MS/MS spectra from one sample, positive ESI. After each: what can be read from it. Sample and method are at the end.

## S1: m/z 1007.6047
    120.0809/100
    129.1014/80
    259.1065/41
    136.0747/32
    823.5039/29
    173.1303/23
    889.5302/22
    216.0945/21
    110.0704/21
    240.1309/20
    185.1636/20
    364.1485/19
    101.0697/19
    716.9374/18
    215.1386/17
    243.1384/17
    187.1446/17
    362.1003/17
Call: Fragments with one fitting formula: 110.0704 C5H8N3+, 101.0697 C4H9N2O+. Retention 6.8 min.

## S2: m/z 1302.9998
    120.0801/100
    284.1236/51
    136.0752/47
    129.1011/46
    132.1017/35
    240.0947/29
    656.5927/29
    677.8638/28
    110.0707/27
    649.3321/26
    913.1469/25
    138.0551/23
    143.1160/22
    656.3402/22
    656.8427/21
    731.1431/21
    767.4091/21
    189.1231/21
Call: Fragments with one fitting formula: 138.0551 C7H8NO2+, 132.1017 C6H14NO2+. Retention 6.9 min.

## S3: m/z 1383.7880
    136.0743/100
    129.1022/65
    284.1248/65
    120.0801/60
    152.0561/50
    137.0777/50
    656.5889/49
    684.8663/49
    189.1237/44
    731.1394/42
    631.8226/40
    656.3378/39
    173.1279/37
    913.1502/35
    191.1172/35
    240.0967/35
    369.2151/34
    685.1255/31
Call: Unknown. Retention 6.9 min.

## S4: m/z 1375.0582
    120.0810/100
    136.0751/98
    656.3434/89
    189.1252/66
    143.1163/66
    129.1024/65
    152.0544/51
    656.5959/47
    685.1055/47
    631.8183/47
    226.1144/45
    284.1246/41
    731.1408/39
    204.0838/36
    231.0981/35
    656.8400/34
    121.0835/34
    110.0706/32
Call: Unassigned. Retention 6.9 min.

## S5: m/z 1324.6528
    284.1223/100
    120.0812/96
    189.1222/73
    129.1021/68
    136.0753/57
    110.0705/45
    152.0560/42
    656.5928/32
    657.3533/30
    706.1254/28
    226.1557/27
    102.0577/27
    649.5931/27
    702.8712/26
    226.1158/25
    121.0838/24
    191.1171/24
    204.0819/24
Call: Unassigned. Retention 6.9 min.

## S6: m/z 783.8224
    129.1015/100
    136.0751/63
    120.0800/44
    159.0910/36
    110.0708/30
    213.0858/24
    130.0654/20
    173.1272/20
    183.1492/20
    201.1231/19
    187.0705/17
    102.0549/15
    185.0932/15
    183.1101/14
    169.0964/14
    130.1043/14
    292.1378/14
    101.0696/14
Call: Fragments with one fitting formula: 159.0910 C10H11N2+, 130.0654 C9H8N+, 102.0549 C4H8NO2+, 101.0696 C4H9N2O+. Retention 6.9 min.

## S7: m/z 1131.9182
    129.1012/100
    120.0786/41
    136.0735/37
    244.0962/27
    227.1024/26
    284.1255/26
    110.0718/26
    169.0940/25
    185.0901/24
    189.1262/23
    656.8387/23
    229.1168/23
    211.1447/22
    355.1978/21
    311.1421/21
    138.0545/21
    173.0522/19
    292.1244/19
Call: Not annotated. Retention 6.9 min.

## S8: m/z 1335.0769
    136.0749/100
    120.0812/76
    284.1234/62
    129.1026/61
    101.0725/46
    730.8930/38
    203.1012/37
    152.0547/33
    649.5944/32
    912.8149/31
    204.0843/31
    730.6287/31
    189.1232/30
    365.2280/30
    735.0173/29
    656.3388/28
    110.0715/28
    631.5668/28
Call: Unassigned. Retention 6.9 min.

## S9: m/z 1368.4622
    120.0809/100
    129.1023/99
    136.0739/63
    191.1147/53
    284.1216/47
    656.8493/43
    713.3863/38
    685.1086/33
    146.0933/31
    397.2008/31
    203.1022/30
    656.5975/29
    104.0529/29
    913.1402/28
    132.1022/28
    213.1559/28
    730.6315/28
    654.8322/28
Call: Fragments with one fitting formula: 132.1022 C6H14NO2+. Retention 6.9 min.

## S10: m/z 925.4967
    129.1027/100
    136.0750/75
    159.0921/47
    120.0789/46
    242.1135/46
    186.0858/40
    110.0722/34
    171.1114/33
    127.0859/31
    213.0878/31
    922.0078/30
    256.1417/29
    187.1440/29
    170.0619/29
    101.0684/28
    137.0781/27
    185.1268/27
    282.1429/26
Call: Unknown. Retention 7.0 min.

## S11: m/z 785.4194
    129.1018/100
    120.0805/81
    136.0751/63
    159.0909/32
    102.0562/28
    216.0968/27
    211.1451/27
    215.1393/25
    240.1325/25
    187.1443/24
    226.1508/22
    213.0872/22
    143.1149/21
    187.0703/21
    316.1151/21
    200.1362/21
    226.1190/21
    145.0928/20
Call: Fragments with one fitting formula: 159.0909 C10H11N2+. Retention 7.0 min.

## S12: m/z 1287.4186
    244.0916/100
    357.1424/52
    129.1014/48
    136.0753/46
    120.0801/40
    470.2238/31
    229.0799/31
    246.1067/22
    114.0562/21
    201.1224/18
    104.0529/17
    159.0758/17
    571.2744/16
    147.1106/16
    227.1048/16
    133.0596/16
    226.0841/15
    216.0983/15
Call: Unassigned. Retention 7.0 min.

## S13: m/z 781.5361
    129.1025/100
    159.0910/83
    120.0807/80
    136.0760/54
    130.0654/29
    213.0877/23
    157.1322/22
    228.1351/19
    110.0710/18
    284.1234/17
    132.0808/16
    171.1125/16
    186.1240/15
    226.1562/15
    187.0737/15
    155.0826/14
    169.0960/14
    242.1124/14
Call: Fragments with one fitting formula: 159.0910 C10H11N2+, 136.0760 C8H10NO+, 132.0808 C9H10N+, 130.0654 C9H8N+. Retention 7.0 min.

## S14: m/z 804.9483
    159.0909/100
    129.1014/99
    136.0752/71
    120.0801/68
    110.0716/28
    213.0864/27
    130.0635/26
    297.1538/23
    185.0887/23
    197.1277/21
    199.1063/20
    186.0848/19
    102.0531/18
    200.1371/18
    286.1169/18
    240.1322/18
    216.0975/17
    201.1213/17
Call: Fragments with one fitting formula: 159.0909 C10H11N2+. Retention 7.1 min.

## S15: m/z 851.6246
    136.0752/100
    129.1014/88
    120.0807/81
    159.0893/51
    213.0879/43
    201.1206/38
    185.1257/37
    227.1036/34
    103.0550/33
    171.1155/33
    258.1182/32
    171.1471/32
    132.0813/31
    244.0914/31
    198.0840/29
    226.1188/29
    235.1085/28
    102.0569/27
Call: Best ion formula, uncertain: C48H88N2O8P+. This ion alone may not settle the call. Retention 7.1 min.
Assigned peaks: 235.1085 = C10H20O4P+; 227.1036 = C8H20O5P+; 226.1188 = C8H21NO4P+; 213.0879 = C7H18O5P+; 171.1155 = C13H15+; 136.0752 = C8H10NO+

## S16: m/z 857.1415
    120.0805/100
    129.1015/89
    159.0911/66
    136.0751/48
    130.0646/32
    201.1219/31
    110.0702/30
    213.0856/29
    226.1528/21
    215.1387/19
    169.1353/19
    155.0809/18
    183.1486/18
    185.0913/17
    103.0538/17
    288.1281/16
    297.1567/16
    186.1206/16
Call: Fragments with one fitting formula: 159.0911 C10H11N2+, 130.0646 C9H8N+, 110.0702 C5H8N3+, 103.0538 C8H7+. Retention 7.1 min.

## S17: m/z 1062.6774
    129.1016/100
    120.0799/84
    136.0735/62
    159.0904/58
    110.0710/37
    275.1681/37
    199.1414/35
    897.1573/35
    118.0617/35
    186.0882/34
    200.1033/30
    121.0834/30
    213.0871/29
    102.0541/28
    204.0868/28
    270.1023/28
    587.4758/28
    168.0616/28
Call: Fragments with one fitting formula: 159.0904 C10H11N2+, 102.0541 C4H8NO2+. Retention 7.1 min.

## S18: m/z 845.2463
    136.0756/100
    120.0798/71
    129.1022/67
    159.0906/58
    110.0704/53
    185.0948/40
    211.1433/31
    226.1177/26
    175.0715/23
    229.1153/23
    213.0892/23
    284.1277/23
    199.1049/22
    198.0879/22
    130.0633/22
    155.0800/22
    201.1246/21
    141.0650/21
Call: Fragments with one fitting formula: 159.0906 C10H11N2+, 141.0650 C6H9N2O2+, 136.0756 C8H10NO+, 110.0704 C5H8N3+. Retention 7.2 min.

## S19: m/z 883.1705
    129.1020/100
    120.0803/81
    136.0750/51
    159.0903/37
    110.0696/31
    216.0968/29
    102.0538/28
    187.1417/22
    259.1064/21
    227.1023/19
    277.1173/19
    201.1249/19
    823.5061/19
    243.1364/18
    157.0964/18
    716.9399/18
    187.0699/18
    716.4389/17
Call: Fragments with one fitting formula: 159.0903 C10H11N2+, 102.0538 C4H8NO2+. Retention 7.2 min.

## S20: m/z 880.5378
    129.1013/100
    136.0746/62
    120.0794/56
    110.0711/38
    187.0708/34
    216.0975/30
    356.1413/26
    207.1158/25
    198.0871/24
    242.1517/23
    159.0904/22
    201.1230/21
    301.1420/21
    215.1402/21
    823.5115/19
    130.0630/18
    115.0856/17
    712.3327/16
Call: Fragments with one fitting formula: 159.0904 C10H11N2+, 115.0856 C5H11N2O+. Retention 7.2 min.

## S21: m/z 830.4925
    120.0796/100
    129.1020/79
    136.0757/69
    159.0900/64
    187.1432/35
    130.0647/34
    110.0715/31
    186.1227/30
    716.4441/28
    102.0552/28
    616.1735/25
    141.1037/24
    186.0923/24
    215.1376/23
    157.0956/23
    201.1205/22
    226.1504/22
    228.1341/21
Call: Fragments with one fitting formula: 136.0757 C8H10NO+, 130.0647 C9H8N+, 102.0552 C4H8NO2+. Retention 7.2 min.

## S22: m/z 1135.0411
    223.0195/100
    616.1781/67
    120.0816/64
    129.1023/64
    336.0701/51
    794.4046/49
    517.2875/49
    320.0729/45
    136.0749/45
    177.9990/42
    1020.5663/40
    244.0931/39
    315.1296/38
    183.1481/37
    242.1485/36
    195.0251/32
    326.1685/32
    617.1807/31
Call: Unassigned. Retention 7.3 min.

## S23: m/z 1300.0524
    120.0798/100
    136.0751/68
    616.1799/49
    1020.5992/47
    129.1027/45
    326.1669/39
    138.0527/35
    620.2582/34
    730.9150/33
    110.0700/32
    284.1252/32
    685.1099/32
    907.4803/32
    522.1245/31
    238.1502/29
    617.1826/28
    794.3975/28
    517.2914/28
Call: Fragments with one fitting formula: 110.0700 C5H8N3+. Retention 7.4 min.

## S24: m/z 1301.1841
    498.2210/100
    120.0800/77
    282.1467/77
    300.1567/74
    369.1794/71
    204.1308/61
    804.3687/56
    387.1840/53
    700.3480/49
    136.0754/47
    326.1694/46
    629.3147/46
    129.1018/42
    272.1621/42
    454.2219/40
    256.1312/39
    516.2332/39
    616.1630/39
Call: Fragments with one fitting formula: 136.0754 C8H10NO+. Retention 7.4 min.

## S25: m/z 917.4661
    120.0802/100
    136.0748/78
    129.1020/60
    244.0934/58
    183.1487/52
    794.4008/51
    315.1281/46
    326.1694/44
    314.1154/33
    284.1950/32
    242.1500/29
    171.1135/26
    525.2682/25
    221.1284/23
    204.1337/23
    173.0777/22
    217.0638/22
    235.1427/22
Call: Unknown. Retention 7.5 min.

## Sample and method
Species: Homo sapiens
MS platform: maXis
This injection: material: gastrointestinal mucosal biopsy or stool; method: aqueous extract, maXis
Study: Human dataset
